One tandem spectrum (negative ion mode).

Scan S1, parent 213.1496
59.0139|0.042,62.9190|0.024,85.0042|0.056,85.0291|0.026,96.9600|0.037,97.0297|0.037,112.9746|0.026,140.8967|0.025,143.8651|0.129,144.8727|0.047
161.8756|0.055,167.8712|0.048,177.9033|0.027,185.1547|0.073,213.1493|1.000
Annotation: Tentative composition C12H21O3-. CE 27.5.

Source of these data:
Organism listed for the study: Ardisia japonica
Instrument: Q Exactive
Dataset: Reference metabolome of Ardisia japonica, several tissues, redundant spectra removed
